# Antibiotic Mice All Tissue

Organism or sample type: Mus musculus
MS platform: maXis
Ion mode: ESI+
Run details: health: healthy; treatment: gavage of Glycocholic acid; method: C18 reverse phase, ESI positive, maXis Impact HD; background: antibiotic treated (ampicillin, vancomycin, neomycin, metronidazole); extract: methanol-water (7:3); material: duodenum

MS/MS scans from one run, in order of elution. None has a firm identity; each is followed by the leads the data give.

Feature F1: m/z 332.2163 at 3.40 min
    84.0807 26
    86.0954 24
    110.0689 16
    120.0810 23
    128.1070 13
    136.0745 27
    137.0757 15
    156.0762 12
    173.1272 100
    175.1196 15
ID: C15H30N3O5+; most likely C15H29N3O5 as [M+H]+. No structure assigned. Confidence 0.88.
Peaks: 173.1272 C8H17N2O2+ (C7H13NO3 lost) | 156.0762 C6H10N3O2+ (C9H20O3 lost) | 136.0745 C8H10NO+ (C7H20N2O4 lost) | 128.1070 C7H14NO+ | 120.0810 C8H10N+ | 86.0954 C5H12N+ | 84.0807 C5H10N+
Candidates for C15H29N3O5 [M+H]+, with the chance of each: Ser-Leu-Leu, CC(C)CC(NC(=O)C(CC(C)C)NC(=O)C(N)CO)C(=O)O: 0.08 | Ser-Leu-Ile, CCC(C)C(NC(=O)C(CC(C)C)NC(=O)C(N)CO)C(=O)O: 0.05 | Ser-Ile-Ile, CCC(C)C(NC(=O)C(NC(=O)C(N)CO)C(C)CC)C(=O)O: 0.05 | Ser-Ile-Leu, CCC(C)C(NC(=O)C(N)CO)C(=O)NC(CC(C)C)C(=O)O: 0.04 | something else: 0.78

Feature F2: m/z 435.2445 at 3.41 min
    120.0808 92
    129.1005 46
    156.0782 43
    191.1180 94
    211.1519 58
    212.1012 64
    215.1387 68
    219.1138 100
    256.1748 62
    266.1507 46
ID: Unknown.

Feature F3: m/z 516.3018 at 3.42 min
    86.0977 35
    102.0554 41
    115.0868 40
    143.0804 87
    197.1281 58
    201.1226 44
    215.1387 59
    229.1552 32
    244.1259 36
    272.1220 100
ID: C23H42N5O8+; most likely C23H41N5O8 as [M+H]+. No structure assigned. This scan alone may not settle the call. Confidence 0.85.
Peaks: 272.1220 C11H18N3O5+ | 229.1552 C14H19N3+• | 215.1387 C10H19N2O3+ | 201.1226 C9H17N2O3+ | 197.1281 C10H17N2O2+ | 143.0804 C6H11N2O2+ | 115.0868 C5H11N2O+ | 102.0554 C4H8NO2+

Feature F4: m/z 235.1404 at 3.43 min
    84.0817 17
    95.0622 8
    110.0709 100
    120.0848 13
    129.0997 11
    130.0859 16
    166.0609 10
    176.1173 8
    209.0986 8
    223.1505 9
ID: Low-mass fragments fit 130.0859 C6H12NO2+.

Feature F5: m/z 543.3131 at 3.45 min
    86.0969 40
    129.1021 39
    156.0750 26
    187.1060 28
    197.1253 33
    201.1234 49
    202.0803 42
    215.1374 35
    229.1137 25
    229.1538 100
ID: Low-mass fragments fit 129.1021 C6H13N2O+.

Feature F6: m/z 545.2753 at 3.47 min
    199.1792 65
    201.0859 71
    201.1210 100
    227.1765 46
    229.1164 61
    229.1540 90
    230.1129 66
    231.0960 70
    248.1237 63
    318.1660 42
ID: Unknown.

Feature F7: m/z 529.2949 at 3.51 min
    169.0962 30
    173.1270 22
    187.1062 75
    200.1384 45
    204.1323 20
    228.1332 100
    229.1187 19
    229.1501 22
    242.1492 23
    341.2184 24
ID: Low-mass fragments fit 169.0962 C8H13N2O2+.

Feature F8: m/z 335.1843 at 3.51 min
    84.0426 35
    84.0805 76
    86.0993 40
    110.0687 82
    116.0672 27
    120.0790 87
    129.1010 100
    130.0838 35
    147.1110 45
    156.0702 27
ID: Low-mass fragments fit 84.0805 C5H10N+.

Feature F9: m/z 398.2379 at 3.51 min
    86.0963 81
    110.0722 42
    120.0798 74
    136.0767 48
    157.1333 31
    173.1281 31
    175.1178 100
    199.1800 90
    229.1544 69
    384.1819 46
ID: Low-mass fragments fit 157.1333 C8H17N2O+, 120.0798 C8H10N+, 86.0963 C5H12N+. Formula candidates: C18H32N5O5+ 0.10.

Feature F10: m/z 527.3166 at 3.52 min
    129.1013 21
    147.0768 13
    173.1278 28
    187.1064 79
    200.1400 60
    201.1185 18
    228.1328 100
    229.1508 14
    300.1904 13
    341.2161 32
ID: Best ion formula, uncertain: C24H43N6O7+. Confidence 0.76.
Peaks: 341.2161 C16H29N4O4+ (C8H14N2O3 lost) | 300.1904 C14H26N3O4+ | 228.1328 C10H18N3O3+ | 187.1064 C8H15N2O3+ | 173.1278 C8H17N2O2+ | 129.1013 C6H13N2O+

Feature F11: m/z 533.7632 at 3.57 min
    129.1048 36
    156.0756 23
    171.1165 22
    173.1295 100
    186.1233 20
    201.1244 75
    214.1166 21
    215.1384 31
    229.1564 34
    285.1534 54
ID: Low-mass fragments fit 171.1165 C13H15+, 156.0756 C6H10N3O2+.

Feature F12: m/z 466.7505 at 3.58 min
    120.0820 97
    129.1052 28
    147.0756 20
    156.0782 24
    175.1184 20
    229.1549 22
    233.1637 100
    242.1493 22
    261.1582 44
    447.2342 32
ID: Low-mass fragments fit 147.0756 C5H11N2O3+.

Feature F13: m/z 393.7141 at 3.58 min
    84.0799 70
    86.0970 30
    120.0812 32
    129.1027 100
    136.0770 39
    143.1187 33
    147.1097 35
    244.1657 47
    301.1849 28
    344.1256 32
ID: Low-mass fragments fit 84.0799 C5H10N+.

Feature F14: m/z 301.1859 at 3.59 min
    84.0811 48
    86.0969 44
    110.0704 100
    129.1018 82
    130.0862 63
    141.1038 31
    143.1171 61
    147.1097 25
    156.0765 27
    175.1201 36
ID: Low-mass fragments fit 143.1171 C7H15N2O+, 130.0862 C6H12NO2+, 129.1018 C6H13N2O+, 110.0704 C5H8N3+. Formula candidates: C13H25N4O4+ 0.11.

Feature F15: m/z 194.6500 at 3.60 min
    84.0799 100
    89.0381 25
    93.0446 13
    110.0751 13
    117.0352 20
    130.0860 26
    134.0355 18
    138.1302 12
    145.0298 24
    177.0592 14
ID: Unknown.

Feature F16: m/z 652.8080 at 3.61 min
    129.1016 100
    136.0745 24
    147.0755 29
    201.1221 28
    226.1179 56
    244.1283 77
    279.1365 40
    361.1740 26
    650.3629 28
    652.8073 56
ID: Low-mass fragments fit 147.0755 C5H11N2O3+, 129.1016 C6H13N2O+.

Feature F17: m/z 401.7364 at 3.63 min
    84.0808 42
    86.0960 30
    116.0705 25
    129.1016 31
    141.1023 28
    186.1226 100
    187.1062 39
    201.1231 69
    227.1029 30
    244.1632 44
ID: Low-mass fragments fit 129.1016 C6H13N2O+, 116.0705 C5H10NO2+, 86.0960 C5H12N+, 84.0808 C5H10N+.

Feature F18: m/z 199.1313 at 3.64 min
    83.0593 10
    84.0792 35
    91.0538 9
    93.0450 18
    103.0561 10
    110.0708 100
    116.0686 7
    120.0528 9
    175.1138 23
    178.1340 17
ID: Low-mass fragments fit 110.0708 C5H8N3+.

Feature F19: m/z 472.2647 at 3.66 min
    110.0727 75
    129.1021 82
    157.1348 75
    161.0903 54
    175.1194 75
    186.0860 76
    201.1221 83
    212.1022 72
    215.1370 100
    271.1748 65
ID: Low-mass fragments fit 129.1021 C6H13N2O+.

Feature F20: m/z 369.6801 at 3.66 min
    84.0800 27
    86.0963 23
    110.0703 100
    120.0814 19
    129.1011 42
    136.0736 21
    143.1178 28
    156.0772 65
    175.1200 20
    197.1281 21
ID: Low-mass fragments fit 143.1178 C7H15N2O+, 110.0703 C5H8N3+, 86.0963 C5H12N+, 84.0800 C5H10N+.

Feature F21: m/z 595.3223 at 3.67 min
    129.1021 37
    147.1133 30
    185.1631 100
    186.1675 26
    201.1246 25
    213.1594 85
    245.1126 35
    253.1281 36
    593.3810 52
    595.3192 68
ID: Low-mass fragments fit 129.1021 C6H13N2O+.

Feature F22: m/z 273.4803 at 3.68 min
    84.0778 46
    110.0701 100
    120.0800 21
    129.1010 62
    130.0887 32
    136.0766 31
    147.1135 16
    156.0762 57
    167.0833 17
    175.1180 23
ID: Not annotated.

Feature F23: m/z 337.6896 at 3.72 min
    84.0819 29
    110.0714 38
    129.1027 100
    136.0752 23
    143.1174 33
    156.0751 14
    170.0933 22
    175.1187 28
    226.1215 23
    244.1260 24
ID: Low-mass fragments fit 136.0752 C8H10NO+.

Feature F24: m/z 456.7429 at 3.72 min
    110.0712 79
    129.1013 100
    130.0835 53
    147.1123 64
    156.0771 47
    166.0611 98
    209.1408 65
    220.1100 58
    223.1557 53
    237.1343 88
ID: Low-mass fragments fit 147.1123 C6H15N2O2+, 129.1013 C6H13N2O+.

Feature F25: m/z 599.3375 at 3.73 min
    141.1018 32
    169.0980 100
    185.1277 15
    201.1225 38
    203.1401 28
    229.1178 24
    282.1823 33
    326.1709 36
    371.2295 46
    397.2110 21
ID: C27H47N6O9+; most likely C27H46N6O9 as [M+H]+. No structure assigned. Confidence 0.97.
Peaks: 282.1823 C17H22N4+• | 203.1401 C12H17N3+• | 201.1225 C9H17N2O3+ | 185.1277 C9H17N2O2+ | 141.1018 C7H13N2O+

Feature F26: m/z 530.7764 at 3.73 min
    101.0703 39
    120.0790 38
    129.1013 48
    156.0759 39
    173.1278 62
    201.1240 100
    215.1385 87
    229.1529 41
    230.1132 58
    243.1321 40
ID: Low-mass fragments fit 173.1278 C8H17N2O2+, 156.0759 C6H10N3O2+, 129.1013 C6H13N2O+, 101.0703 C4H9N2O+.

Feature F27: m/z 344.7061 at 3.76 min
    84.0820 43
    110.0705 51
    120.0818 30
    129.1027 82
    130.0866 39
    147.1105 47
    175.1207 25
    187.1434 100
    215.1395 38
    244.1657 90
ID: Low-mass fragments fit 110.0705 C5H8N3+.

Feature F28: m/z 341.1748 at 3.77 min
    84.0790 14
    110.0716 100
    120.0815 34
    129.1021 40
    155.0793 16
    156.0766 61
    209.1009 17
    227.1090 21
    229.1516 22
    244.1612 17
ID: Low-mass fragments fit 129.1021 C6H13N2O+.

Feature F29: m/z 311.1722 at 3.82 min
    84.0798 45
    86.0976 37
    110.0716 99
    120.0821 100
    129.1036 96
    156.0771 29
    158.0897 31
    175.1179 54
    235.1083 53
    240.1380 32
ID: Low-mass fragments fit 84.0798 C5H10N+.

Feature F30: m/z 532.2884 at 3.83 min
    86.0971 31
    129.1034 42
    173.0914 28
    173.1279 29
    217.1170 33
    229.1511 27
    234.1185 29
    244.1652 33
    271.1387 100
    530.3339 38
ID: Low-mass fragments fit 173.1279 C8H17N2O2+, 173.0914 C7H13N2O3+.

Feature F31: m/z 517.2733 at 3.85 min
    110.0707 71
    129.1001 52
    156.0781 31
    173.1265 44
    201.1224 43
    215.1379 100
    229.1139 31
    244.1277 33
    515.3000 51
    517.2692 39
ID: Low-mass fragments fit 110.0707 C5H8N3+.

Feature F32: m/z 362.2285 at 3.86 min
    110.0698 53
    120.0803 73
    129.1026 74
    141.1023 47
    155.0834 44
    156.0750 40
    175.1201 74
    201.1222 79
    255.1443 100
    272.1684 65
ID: Low-mass fragments fit 120.0803 C8H10N+.

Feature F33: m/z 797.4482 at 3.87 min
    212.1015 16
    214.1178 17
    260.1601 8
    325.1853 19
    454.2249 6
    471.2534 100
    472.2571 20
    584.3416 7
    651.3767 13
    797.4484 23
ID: C35H61N10O11+; most likely C35H60N10O11 as [M+H]+. No structure assigned. Confidence 0.71.
Peaks: 797.4484 precursor | 214.1178 C9H16N3O3+ | 212.1015 C9H14N3O3+

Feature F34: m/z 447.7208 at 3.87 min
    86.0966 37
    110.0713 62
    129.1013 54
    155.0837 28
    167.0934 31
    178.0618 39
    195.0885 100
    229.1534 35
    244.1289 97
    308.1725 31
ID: Low-mass fragments fit 129.1013 C6H13N2O+, 86.0966 C5H12N+.
